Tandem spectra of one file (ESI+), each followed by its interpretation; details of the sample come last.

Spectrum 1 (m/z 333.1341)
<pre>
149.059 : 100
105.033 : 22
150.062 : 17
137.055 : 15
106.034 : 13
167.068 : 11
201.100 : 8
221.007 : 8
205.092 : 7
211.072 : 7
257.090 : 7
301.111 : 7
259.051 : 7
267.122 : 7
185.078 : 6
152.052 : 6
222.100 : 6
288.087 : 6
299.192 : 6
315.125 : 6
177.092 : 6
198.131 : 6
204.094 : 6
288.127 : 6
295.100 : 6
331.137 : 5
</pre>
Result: Tentative composition C18H21O6+. This scan alone may not settle the call. Retention 124 s.

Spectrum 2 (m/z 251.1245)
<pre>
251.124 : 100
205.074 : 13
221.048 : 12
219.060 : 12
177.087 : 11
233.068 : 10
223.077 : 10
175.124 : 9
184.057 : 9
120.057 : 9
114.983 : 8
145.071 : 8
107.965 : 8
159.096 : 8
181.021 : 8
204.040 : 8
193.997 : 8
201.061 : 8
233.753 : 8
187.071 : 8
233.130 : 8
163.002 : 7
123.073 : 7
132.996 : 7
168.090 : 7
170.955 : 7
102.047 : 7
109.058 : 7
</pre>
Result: Tentative composition C12H20NaO4+. This scan alone may not settle the call. Retention 127 s.

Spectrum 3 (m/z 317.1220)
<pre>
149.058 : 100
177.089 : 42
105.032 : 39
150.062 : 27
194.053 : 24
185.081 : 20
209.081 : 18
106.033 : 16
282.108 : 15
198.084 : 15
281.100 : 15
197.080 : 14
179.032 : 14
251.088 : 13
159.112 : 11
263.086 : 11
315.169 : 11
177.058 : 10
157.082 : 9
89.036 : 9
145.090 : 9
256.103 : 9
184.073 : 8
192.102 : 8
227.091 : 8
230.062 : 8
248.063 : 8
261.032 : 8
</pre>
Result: Precursor loses 2 H2O to 281.100, C5H8O4 to 185.081. C14H21O8+; most likely C14H20O8 as [M+H]+. No structure assigned. This scan alone may not settle the call. Retention 132 s.

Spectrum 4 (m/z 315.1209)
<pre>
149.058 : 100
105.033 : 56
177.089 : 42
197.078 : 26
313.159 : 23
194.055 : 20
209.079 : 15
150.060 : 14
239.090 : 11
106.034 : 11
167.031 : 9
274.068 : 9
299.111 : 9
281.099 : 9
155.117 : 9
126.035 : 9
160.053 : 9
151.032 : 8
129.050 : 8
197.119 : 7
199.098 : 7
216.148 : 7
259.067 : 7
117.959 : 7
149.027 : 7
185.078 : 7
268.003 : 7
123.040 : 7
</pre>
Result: Tentatively Diethylene glycol dibenzoate, O=C(OCCOCCOC(=O)c1ccccc1)c1ccccc1 (C18H18O5, [M+H]+). This scan alone may not settle the call. Retention 133 s.
Possible structures for C18H18O5 [M+H]+ (probability): Diethylene glycol dibenzoate, O=C(OCCOCCOC(=O)c1ccccc1)c1ccccc1 0.68; something else 0.32

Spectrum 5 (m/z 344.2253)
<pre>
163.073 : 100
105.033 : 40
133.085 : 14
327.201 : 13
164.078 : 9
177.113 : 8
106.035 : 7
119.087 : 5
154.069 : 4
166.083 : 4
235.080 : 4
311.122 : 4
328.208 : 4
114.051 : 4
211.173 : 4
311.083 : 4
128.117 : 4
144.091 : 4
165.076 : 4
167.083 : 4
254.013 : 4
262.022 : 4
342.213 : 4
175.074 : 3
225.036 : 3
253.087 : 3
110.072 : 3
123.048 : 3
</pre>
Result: Fragments: 327.201 C14H31O8+, 163.073 C10H11O2+, 154.069 C4H12NO5+, 133.085 C6H13O3+, 105.033 C7H5O+. Tentatively heptaethylene glycol, OCCOCCOCCOCCOCCOCCOCCO (C14H30O8, [M+NH4]+). Retention 138 s.
Possible structures for C14H30O8 [M+NH4]+ (probability): heptaethylene glycol, OCCOCCOCCOCCOCCOCCOCCO 0.70; something else 0.30

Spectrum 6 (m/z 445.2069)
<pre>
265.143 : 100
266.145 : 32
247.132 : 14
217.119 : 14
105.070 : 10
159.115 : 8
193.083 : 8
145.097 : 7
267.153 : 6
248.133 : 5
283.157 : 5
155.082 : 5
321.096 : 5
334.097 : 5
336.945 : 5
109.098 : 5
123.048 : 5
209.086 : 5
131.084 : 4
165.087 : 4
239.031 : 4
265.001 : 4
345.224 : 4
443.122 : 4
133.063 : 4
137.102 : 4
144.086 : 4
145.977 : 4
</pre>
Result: Precursor loses C6H12O6 to 265.143. [M+H]+ of C21H32O10; a weak lead is dihydrophaseic acid 4-O-glucoside, CC(C=CC1(O)C2(C)COC1(C)CC(OC1OC(CO)C(O)C(O)C1O)C2)=CC(=O)O or something close to it. Retention 141 s.
Possible structures for C21H32O10 [M+H]+ (probability): dihydrophaseic acid 4-O-glucoside, CC(C=CC1(O)C2(C)COC1(C)CC(OC1OC(CO)C(O)C(O)C1O)C2)=CC(=O)O 0.60; something else 0.40

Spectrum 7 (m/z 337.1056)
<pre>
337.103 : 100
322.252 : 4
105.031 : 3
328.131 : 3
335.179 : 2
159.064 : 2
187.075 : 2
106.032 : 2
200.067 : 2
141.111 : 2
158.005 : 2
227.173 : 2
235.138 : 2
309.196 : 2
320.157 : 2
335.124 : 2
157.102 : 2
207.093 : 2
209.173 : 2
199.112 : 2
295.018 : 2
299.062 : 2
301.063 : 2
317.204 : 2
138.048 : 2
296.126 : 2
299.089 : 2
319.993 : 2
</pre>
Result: Tentative composition C18H18NaO5+. This ion alone may not settle the call. Retention 143 s.

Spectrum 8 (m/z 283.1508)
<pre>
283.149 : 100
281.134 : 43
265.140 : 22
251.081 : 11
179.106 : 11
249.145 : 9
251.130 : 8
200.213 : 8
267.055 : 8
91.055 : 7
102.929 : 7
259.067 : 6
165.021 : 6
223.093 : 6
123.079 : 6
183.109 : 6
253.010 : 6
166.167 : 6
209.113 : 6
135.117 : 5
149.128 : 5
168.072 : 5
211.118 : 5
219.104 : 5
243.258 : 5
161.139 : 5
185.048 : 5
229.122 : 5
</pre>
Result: Precursor loses H2O to 265.140. Tentative composition C15H23O5+. This scan alone may not settle the call. Retention 144 s.

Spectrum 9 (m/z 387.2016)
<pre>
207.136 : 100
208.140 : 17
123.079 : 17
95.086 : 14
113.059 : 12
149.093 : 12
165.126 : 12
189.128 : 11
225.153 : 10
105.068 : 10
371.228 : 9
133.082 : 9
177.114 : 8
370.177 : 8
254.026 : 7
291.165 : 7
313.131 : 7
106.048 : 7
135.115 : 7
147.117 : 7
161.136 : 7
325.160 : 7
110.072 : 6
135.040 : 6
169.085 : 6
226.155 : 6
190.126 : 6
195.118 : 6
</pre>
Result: Precursor loses C6H12O6 to 207.136. C19H31O8+; most likely C19H30O8 as [M+H]+. No structure assigned. Retention 144 s.
Possible structures for C19H30O8 [M+H]+ (probability): Citroside A, CC(=O)C=C=C1C(C)(C)CC(O)CC1(C)OC1OC(CO)C(O)C(O)C1O 0.12; CC(=O)C=CC12OC1(C)CC(OC1OC(CO)C(O)C(O)C1O)CC2(C)C 0.06; Macarangioside D, CC(C=CC1C(CO)=CC(=O)CC1(C)C)OC1OC(CO)C(O)C(O)C1O 0.04; something else 0.78

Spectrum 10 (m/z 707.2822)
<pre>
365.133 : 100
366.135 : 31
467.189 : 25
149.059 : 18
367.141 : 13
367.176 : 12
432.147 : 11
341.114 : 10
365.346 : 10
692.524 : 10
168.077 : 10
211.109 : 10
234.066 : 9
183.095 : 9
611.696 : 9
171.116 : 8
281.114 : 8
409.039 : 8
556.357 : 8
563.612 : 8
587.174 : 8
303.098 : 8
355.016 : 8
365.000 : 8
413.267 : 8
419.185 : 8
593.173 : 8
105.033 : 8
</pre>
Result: C40H44NaO10+; most likely C20H22O5 as [2M+Na]+. No structure assigned. This ion alone may not settle the call. Retention 149 s.

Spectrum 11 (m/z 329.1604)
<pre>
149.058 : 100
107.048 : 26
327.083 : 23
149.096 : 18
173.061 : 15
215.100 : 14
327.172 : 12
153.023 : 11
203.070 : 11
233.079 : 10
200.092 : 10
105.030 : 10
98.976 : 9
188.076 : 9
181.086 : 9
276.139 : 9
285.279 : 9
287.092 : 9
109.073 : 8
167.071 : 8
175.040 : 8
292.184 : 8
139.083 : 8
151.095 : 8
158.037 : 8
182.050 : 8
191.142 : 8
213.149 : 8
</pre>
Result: Precursor loses C6H12O6 to 149.096. C16H25O7+; most likely C16H24O7 as [M+H]+. No structure assigned. This scan alone may not settle the call. Retention 151 s.
Possible structures for C16H24O7 [M+H]+ (probability): CC(O)CCc1ccc(OC2OC(CO)C(O)C(O)C2O)cc1 0.10; something else 0.90

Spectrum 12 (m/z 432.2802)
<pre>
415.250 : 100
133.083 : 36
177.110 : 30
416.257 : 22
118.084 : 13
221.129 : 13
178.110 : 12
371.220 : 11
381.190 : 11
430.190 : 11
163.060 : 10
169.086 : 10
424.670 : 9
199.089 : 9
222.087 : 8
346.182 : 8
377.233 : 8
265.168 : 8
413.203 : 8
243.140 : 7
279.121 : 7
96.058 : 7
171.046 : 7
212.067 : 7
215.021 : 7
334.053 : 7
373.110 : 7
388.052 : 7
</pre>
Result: Precursor loses NH3 to 415.250. [M+NH4]+ of C18H38O10, probably Nonaethylene glycol, OCCOCCOCCOCCOCCOCCOCCOCCOCCO. This scan alone may not settle the call. Retention 153 s.
Possible structures for C18H38O10 [M+NH4]+ (probability): Nonaethylene glycol, OCCOCCOCCOCCOCCOCCOCCOCCOCCO 0.79; something else 0.21

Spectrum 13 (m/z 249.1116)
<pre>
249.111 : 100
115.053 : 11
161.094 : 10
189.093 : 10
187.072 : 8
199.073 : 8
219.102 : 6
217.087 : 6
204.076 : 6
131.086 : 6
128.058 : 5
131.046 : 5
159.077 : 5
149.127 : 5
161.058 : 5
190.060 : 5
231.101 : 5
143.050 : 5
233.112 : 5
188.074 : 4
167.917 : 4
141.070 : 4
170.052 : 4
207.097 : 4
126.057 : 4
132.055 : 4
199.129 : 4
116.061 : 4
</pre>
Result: Precursor loses H2O to 231.101, CH2O to 219.102, CH4O to 217.087. Composition C14H17O4+; not identified further. This scan alone may not settle the call. Retention 157 s.

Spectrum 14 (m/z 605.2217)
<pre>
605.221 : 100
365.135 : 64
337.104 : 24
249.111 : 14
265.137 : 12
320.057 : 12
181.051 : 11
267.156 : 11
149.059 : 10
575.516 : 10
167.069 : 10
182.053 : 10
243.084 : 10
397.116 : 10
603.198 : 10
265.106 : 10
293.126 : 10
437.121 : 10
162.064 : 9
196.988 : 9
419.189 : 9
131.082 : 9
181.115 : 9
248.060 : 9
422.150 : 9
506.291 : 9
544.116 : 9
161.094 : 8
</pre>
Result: [M+Na]+ of C28H38O13; a weak lead is Lyoniresinol 9'-glucoside, COc1cc(C2c3c(cc(OC)c(O)c3OC)CC(CO)C2COC2OC(CO)C(O)C(O)C2O)cc(OC)c1O or something close to it. This scan alone may not settle the call. Retention 159 s.
Possible structures for C28H38O13 [M+Na]+ (probability): Lyoniresinol 9'-glucoside, COc1cc(C2c3c(cc(OC)c(O)c3OC)CC(CO)C2COC2OC(CO)C(O)C(O)C2O)cc(OC)c1O 0.53; something else 0.47

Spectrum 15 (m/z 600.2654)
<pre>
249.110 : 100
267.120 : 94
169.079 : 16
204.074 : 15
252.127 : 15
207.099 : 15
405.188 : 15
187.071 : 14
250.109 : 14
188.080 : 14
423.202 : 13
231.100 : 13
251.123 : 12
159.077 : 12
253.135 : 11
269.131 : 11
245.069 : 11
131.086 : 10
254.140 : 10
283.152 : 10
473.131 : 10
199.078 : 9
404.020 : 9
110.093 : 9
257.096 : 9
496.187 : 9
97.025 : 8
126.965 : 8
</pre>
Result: Assigned ions: 405.188 C22H29O7+, 267.120 C14H19O5+, 249.110 C14H17O4+, 207.099 C12H15O3+. Likely Lyoniresinol 9'-glucoside, COc1cc(C2c3c(cc(OC)c(O)c3OC)CC(CO)C2COC2OC(CO)C(O)C(O)C2O)cc(OC)c1O or a close isomer (C28H38O13, [M+NH4]+). Likely class: Lignan glycosides. Retention 161 s.
Possible structures for C28H38O13 [M+NH4]+ (probability): Lyoniresinol 9'-glucoside, COc1cc(C2c3c(cc(OC)c(O)c3OC)CC(CO)C2COC2OC(CO)C(O)C(O)C2O)cc(OC)c1O 0.25; COc1cc(C2c3c(cc(OC)c(OC)c3O)CC(CO)C2COC2OC(CO)C(O)C(O)C2O)cc(OC)c1O 0.13; Lyoniresinol 9-glucoside, COc1cc(C2c3c(cc(OC)c(O)c3OC)CC(COC3OC(CO)C(O)C(O)C3O)C2CO)cc(OC)c1O 0.11; COc1cc(C2c3c(cc(OC)c(OC)c3O)CC(COC3OC(CO)C(O)C(O)C3O)C2CO)cc(O)c1OC 0.10; something else 0.41

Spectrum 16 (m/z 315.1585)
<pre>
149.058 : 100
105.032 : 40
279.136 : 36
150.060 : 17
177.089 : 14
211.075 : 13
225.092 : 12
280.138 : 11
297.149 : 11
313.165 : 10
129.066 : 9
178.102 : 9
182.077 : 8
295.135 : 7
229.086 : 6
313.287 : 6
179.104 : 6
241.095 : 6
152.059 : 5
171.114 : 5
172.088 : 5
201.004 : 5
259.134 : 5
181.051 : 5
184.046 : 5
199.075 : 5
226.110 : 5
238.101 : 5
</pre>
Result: Precursor loses H2O to 297.149, 2 H2O to 279.136. Tentative composition C19H23O4+. Retention 161 s.

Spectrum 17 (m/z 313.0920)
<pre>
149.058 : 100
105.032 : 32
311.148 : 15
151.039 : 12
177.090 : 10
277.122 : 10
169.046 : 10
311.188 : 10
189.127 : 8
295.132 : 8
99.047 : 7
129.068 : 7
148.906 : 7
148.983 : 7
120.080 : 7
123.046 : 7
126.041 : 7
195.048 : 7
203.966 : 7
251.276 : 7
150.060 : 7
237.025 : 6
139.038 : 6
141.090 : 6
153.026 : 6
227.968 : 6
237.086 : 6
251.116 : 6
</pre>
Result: Precursor loses C6H10O5 to 151.039. Tentative composition C14H17O8+. This scan alone may not settle the call. Retention 162 s.

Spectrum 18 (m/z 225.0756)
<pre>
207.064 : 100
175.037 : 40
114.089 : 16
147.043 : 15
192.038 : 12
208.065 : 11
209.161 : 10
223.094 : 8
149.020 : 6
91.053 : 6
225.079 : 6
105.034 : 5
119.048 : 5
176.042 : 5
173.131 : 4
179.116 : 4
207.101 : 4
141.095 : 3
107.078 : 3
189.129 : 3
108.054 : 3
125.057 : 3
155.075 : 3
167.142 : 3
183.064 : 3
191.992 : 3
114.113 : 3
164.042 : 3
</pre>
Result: Precursor loses H2O to 207.064. Composition C11H13O5+; not identified further. This scan alone may not settle the call. Retention 164 s.
Possible structures for C11H12O5 [M+H]+ (probability): Sinapic acid, COc1cc(C=CC(=O)O)cc(OC)c1O 0.09; 3-(3-hydroxy-4,5-dimethoxyphenyl)prop-2-enoic acid, COc1cc(C=CC(=O)O)cc(O)c1OC 0.04; something else 0.87

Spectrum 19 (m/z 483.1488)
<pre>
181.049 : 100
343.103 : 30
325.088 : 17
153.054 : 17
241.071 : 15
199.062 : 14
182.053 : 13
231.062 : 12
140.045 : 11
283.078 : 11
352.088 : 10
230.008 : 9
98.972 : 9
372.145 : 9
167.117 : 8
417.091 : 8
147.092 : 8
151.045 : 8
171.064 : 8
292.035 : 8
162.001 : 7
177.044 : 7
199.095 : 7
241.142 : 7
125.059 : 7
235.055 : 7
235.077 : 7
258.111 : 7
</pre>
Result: Tentative composition C22H27O12+. This ion alone may not settle the call. Retention 167 s.

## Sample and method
Source: Homo sapiens
Acquired on: maXis
Material: skin swab
Title: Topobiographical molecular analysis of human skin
